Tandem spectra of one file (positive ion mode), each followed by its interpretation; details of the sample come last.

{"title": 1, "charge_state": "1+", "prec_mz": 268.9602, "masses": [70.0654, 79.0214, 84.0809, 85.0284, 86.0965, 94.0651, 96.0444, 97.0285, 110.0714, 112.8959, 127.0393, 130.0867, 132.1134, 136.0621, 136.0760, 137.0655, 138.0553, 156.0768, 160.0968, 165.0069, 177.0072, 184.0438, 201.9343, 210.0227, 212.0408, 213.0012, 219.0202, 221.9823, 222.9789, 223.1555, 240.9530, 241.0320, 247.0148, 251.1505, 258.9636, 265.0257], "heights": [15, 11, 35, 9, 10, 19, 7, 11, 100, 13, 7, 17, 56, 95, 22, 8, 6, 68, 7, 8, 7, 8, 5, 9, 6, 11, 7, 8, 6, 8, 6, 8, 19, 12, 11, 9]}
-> Fragments with one fitting formula: 85.0284 C4H5O2+. Elutes at 0.2 min.

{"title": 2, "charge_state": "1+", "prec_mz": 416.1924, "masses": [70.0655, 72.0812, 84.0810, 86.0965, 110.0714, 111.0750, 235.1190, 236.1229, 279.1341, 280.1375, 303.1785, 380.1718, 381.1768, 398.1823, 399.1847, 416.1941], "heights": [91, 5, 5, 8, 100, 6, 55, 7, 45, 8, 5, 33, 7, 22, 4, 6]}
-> [M+H]+ of C20H25N5O5; probably NC(Cc1cnc[nH]1)C(=O)N1CCCC1C(=O)NC(Cc1ccc(O)cc1)C(=O)O or a near isomer. Elutes at 0.4 min.
Fragment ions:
  70.0655 C4H8N+
  72.0812 C4H10N+
  84.0810 C5H10N+
  86.0965 C5H12N+
  110.0714 C5H8N3+
  235.1190 C11H15N4O2+
  279.1341 C14H19N2O4+
  380.1718 C20H22N5O3+ (loss of 2 H2O)
  398.1823 C20H24N5O4+ (loss of H2O)
  416.1941 C20H26N5O5+ (precursor)
Structure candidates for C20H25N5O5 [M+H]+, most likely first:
  NC(Cc1cnc[nH]1)C(=O)N1CCCC1C(=O)NC(Cc1ccc(O)cc1)C(=O)O, p=0.74
  O=C(O)C(Cc1ccc(O)cc1)NC(=O)C(Cc1cnc[nH]1)NC(=O)C1CCCN1, p=0.04
  none of these, p=0.22

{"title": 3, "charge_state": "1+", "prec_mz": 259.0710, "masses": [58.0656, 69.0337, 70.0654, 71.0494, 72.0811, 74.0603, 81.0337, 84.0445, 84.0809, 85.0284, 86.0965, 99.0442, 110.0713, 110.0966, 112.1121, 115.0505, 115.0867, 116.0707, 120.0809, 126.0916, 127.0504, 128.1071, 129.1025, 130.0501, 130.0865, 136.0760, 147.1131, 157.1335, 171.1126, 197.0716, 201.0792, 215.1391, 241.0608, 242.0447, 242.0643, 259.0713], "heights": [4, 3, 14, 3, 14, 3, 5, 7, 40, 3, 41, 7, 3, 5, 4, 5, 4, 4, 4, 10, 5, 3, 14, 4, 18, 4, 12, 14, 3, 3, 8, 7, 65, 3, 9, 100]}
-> Ion C13H11N2O4+, likely [M+H]+ of C13H10N2O4; structure open. Elutes at 0.4 min.

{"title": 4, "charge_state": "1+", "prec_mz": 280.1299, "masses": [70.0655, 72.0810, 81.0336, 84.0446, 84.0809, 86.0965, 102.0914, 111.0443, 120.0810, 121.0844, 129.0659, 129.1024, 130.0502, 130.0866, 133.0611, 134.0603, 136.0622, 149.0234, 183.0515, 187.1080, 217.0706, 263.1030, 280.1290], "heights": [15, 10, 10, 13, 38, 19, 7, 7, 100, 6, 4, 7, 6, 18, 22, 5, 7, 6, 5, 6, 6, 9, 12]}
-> Tentatively Phe-Asn, NC(=O)CC(NC(=O)C(N)Cc1ccccc1)C(=O)O or a related isomer (C13H17N3O4, [M+H]+). Elutes at 0.4 min.
Fragment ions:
  70.0655 C4H8N+
  72.0810 C4H10N+
  81.0336 C5H5O+
  84.0446 C4H6NO+
  84.0809 C5H10N+
  86.0965 C5H12N+
  102.0914 C5H12NO+
  111.0443 C6H7O2+
  120.0810 C8H10N+
  129.0659 C5H9N2O2+
  129.1024 C6H13N2O+
  130.0502 C5H8NO3+
  130.0866 C6H12NO2+
  133.0611 C4H9N2O3+
  134.0603 C8H8NO+
  149.0234 C8H5O3+
  187.1080 C8H15N2O3+ (loss of C5H3NO)
  263.1030 C13H15N2O4+ (loss of NH3)
  280.1290 C13H18N3O4+ (precursor)
Structure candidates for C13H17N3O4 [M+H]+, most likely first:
  Phe-Asn, NC(=O)CC(NC(=O)C(N)Cc1ccccc1)C(=O)O, p=0.56
  none of these, p=0.44

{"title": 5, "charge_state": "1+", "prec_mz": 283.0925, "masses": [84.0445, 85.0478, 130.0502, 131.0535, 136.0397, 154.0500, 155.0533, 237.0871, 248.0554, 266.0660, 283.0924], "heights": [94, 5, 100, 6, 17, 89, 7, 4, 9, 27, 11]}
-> Ion C12H15N2O6+, likely [M+H]+ of C12H14N2O6; structure open. Elutes at 0.5 min.
Fragment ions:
  84.0445 C4H6NO+
  130.0502 C5H8NO3+
  136.0397 C7H6NO2+
  154.0500 C7H8NO3+
  237.0871 C11H13N2O4+ (loss of CH2O2)
  248.0554 C12H10NO5+ (loss of H2O + NH3)
  266.0660 C12H12NO6+ (loss of NH3)
  283.0924 C12H15N2O6+ (precursor)
Structure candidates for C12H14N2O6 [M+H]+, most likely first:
  NC(CCC(=O)Nc1ccc(O)c(C(=O)O)c1)C(=O)O, p=0.06
  NC(CCC(=O)Nc1cc(C(=O)O)ccc1O)C(=O)O (in silico), p=0.04
  none of these, p=0.90

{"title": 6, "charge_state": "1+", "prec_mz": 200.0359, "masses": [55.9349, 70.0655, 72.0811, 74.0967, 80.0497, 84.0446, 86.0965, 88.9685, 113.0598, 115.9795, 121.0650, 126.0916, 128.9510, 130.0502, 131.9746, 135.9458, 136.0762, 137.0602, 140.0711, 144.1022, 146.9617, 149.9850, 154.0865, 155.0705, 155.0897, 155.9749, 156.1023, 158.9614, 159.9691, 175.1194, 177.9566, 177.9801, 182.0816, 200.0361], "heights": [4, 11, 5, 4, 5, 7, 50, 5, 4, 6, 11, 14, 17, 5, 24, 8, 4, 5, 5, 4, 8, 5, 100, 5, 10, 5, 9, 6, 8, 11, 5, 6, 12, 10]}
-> Probably not a sample metabolite as such: iron adduct ion, FeC5H12N4O+. Elutes at 0.6 min.

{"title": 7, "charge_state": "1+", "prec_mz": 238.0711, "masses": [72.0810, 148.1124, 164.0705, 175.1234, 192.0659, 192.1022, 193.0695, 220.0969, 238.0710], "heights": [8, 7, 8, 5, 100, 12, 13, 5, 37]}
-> Ion C11H12NO5+, likely [M+H]+ of C11H11NO5; structure open. Elutes at 0.7 min.
Fragment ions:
  164.0705 C9H10NO2+ (loss of C2H2O3)
  192.0659 C10H10NO3+ (loss of CH2O2)
  238.0710 C11H12NO5+ (precursor)

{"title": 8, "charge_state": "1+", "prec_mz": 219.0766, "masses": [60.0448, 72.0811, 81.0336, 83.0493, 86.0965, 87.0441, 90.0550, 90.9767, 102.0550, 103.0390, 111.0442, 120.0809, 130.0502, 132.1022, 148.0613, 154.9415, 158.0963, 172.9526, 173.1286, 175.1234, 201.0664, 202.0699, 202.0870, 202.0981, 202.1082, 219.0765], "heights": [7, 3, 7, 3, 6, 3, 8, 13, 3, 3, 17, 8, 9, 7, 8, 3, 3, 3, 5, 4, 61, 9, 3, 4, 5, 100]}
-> Ion formula probably C11H11N2O3+. Elutes at 0.7 min.
Fragment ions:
  60.0448 C2H6NO+
  81.0336 C5H5O+
  83.0493 C5H7O+
  87.0441 C4H7O2+
  103.0390 C4H7O3+
  111.0442 C6H7O2+
  120.0809 C8H10N+ (loss of C3HNO3)
  130.0502 C5H8NO3+ (loss of C6H3N)
  201.0664 C11H9N2O2+ (loss of H2O)
  219.0765 C11H11N2O3+ (precursor)

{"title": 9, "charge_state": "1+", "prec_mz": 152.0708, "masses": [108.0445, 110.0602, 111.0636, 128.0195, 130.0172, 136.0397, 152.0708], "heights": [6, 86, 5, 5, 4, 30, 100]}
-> Ion C8H10NO2+, likely [M+H]+ of C8H9NO2; structure open. Elutes at 0.7 min.
Fragment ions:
  108.0445 C6H6NO+ (loss of C2H4O)
  110.0602 C6H8NO+ (loss of C2H2O)
  136.0397 C7H6NO2+ (loss of CH4)
  152.0708 C8H10NO2+ (precursor)
Structure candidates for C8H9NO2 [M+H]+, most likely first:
  Acetaminophen, CC(=O)Nc1ccc(O)cc1, p=0.23
  1-(5-amino-2-hydroxyphenyl)ethanone, CC(=O)c1cc(N)ccc1O, p=0.04
  none of these, p=0.73

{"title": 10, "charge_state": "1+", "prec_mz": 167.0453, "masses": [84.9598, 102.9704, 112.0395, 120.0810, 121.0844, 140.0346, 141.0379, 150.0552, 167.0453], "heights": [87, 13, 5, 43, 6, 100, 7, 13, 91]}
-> Ion C7H7N2O3+, likely [M+H]+ of C7H6N2O3; structure open. Elutes at 0.7 min.

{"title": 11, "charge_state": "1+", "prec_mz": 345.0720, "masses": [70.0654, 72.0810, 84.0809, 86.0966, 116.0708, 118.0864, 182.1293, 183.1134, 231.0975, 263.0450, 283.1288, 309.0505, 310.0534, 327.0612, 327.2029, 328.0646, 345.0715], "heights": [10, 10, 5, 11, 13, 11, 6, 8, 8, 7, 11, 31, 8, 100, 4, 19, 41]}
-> Precursor loses H2O to 327.0612, 2 H2O to 309.0505. Tentative formulas, best first: C16H13N2O7+ (score 0.87, explains 63%). If right, neutral C16H12N2O7, [M+H]+. Under C16H13N2O7+: peaks explained: 327.0612 C16H11N2O6+, 309.0505 C16H9N2O5+. Elutes at 0.8 min.

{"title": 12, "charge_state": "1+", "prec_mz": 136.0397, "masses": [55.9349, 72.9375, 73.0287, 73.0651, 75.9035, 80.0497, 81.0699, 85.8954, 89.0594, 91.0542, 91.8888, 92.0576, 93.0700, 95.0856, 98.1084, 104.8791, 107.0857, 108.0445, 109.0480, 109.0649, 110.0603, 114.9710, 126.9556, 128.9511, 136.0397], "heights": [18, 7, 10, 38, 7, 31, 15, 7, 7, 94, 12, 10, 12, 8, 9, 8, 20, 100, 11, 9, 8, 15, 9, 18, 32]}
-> The ion is C7H6NO2+. Elutes at 0.9 min.

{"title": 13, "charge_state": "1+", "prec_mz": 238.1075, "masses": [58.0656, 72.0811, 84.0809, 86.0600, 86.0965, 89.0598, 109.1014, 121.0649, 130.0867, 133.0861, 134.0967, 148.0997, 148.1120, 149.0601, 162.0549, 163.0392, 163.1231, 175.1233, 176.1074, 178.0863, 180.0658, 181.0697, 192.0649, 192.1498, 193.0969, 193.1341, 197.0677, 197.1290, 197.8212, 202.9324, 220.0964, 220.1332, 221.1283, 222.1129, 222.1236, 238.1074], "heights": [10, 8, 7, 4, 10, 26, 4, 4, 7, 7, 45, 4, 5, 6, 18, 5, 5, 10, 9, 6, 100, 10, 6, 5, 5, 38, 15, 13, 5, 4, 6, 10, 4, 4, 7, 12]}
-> Ion C12H16NO4+, likely [M+H]+ of C12H15NO4; structure open. Elutes at 0.9 min.
Fragment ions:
  58.0656 C3H8N+
  72.0811 C4H10N+
  84.0809 C5H10N+
  86.0600 C4H8NO+
  86.0965 C5H12N+
  89.0598 C4H9O2+
  109.1014 C8H13+
  121.0649 C8H9O+
  130.0867 C6H12NO2+
  133.0861 C6H13O3+
  134.0967 C9H12N+
  148.1120 C10H14N+ (loss of C2H2O4)
  149.0601 C9H9O2+ (loss of C3H7NO2)
  162.0549 C9H8NO2+ (loss of C3H8O2)
  163.0392 C9H7O3+ (loss of C3H9NO)
  176.1074 C11H14NO+ (loss of CH2O3)
  178.0863 C10H12NO2+ (loss of C2H4O2)
  180.0658 C9H10NO3+ (loss of C3H6O)
  192.0649 C10H10NO3+ (loss of C2H6O)
  197.0677 C9H11NO4+•
  220.0964 C12H14NO3+ (loss of H2O)
  238.1074 C12H16NO4+ (precursor)
Structure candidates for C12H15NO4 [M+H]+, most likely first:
  CC(=O)CC(C)Nc1cc(C(=O)O)ccc1O, p=0.25
  none of these, p=0.75

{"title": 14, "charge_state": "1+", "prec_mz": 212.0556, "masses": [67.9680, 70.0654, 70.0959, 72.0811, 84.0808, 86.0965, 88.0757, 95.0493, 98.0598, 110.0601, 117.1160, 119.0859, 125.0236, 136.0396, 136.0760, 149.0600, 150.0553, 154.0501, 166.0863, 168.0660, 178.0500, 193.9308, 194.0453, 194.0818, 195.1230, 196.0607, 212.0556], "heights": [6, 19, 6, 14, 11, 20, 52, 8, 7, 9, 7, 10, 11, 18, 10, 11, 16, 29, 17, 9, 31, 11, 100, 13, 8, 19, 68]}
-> Ion C9H10NO5+, likely [M+H]+ of C9H9NO5; structure open. Elutes at 1.1 min.

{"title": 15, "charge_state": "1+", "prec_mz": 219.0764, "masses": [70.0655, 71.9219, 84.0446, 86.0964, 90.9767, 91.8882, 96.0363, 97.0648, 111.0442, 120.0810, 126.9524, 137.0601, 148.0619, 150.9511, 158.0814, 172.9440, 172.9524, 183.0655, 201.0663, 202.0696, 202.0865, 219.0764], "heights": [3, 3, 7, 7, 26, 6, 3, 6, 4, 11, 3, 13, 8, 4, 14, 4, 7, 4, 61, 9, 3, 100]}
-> Ion C11H11N2O3+, likely [M+H]+ of C11H10N2O3; structure open. Elutes at 1.1 min.
Fragment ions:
  84.0446 C4H6NO+
  111.0442 C6H7O2+
  120.0810 C8H10N+ (loss of C3HNO3)
  137.0601 C8H9O2+ (loss of C3H2N2O)
  201.0663 C11H9N2O2+ (loss of H2O)
  219.0764 C11H11N2O3+ (precursor)
Structure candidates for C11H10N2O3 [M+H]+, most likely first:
  3,3-dihydroxy-1,2-dihydropyrrolo[2,1-b]quinazolin-9-one, O=c1c2ccccc2nc2n1CCC2(O)O, p=0.08
  Vasicinolone, O=c1c2cc(O)ccc2nc2n1CCC2O, p=0.06
  none of these, p=0.86

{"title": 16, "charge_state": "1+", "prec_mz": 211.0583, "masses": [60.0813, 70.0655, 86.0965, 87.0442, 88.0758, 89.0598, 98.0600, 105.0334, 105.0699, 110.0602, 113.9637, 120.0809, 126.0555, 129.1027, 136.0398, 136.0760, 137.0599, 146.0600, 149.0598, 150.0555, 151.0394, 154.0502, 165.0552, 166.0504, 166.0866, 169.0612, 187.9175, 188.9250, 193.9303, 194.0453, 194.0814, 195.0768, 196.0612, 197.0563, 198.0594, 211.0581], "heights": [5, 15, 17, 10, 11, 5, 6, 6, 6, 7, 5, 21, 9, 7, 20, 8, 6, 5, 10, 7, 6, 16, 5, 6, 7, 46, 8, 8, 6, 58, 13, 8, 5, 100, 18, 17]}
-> Fragments with one fitting formula: 169.0612 C7H9N2O3+, 154.0502 C7H8NO3+, 105.0699 C8H9+, 89.0598 C4H9O2+, 87.0442 C4H7O2+, 60.0813 C3H10N+. Elutes at 1.1 min.

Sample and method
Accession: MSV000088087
